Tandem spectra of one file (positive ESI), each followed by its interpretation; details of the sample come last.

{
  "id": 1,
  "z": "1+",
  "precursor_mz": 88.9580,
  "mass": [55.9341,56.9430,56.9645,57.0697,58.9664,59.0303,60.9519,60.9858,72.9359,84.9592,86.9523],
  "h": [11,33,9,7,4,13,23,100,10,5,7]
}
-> Reads as inorganic or metal-containing ion. Estimated probability 0.80. RT = 340 s

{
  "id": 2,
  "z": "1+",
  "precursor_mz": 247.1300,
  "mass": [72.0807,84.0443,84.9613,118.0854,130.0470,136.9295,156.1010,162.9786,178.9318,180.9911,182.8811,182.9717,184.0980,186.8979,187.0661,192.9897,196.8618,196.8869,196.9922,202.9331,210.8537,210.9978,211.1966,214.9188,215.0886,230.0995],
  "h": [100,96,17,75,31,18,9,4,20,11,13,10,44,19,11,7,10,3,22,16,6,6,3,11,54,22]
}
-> Tentative composition C10H19N2O5+. A better scan would help confirm this. RT = 245 s

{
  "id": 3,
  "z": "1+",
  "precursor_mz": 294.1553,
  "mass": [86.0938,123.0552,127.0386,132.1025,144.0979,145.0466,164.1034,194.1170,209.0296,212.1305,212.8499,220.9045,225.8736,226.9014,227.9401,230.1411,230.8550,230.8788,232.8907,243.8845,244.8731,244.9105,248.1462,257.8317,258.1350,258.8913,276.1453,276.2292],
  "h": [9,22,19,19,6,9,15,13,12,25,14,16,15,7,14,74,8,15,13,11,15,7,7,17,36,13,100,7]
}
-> C12H24NO7+; most likely C12H23NO7 as [M+H]+. No structure assigned. Much of the strong signal is not assigned to this ion. RT = 186 s

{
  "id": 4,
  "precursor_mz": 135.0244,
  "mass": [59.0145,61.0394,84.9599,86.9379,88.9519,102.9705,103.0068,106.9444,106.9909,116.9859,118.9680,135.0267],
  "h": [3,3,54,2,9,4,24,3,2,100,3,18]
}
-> Reads as inorganic or metal-containing ion. Estimated probability 0.80. RT = 222 s

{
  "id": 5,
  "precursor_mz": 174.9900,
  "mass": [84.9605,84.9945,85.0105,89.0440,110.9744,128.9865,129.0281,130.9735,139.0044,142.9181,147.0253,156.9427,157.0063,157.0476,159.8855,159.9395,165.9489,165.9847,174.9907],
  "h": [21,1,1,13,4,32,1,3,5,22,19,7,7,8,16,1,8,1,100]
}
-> Reads as inorganic or metal-containing ion. Estimated probability 0.65. RT = 194 s

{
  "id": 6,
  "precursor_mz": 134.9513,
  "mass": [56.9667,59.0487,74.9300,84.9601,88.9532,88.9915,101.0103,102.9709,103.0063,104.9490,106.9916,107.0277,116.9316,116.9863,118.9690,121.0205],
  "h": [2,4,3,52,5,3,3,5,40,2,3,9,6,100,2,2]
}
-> Reads as inorganic or metal-containing ion. Estimated probability 0.80. RT = 302 s

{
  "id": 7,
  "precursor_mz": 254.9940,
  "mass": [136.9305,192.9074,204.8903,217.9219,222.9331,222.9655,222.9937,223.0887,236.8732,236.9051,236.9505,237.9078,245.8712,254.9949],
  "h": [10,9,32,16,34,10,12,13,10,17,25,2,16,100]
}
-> Reads as inorganic or metal-containing ion. Estimated probability 0.65. RT = 322 s

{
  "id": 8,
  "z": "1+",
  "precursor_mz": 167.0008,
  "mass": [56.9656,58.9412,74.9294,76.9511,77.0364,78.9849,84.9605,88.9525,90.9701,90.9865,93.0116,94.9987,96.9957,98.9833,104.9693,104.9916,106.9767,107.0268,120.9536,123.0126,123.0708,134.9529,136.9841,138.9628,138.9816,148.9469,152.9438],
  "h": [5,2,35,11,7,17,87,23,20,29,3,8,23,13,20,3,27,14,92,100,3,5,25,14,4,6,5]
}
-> Reads as inorganic or metal-containing ion. Estimated probability 0.65. RT = 297 s

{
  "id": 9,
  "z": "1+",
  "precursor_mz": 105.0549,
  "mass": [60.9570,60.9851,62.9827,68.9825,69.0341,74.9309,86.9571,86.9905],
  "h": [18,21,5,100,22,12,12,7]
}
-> C4H9O3+; most likely C4H8O3 as [M+H]+. No structure assigned. Much of the strong signal is not assigned to this ion. RT = 174 s

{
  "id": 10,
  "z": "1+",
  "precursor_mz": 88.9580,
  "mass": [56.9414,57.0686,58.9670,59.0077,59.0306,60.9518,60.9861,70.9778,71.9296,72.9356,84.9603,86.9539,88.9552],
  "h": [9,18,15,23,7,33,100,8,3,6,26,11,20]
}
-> Reads as inorganic or metal-containing ion. Estimated probability 0.80. RT = 205 s

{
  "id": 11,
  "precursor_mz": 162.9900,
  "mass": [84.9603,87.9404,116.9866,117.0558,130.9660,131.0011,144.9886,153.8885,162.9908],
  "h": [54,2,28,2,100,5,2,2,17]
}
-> Reads as inorganic or metal-containing ion. Estimated probability 0.80. RT = 323 s

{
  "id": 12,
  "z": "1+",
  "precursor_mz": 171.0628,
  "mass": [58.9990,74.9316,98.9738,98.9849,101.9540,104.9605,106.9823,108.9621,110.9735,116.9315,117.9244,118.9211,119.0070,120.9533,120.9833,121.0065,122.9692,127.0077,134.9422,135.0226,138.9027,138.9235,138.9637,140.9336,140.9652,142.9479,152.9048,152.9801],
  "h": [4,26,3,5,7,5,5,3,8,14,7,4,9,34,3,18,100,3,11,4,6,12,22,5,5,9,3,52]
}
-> Reads as inorganic or metal-containing ion. Estimated probability 0.80. RT = 278 s

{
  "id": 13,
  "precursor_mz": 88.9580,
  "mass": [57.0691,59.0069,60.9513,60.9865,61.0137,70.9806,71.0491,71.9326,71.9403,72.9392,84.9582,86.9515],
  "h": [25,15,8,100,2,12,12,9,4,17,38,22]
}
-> Reads as inorganic or metal-containing ion. Estimated probability 0.80. RT = 295 s

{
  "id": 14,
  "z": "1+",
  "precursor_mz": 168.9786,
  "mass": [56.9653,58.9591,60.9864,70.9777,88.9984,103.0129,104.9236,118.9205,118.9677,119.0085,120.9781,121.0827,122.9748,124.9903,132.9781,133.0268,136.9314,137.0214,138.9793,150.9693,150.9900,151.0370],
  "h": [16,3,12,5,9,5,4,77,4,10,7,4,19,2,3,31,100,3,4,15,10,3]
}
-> Reads as inorganic or metal-containing ion. Estimated probability 0.80. RT = 253 s

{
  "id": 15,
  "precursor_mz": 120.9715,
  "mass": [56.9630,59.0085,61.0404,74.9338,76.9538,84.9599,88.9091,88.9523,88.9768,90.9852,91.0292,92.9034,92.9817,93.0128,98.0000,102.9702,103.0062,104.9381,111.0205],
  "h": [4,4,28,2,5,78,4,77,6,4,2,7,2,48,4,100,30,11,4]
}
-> Reads as inorganic or metal-containing ion. Estimated probability 0.80. RT = 270 s

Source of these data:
Organism or sample type: Mus musculus
Mass spectrometer: 6545 Q-TOF LC/MS
Material: bronchoalveolar lavage fluid
Extract: chloroform-methanol-water (1:3:1)
Health: ARDS
Treatment: ARDS, engineered EVs (IL4)
Latitude and longitude as deposited: 40.00 N, 83.02 W
Data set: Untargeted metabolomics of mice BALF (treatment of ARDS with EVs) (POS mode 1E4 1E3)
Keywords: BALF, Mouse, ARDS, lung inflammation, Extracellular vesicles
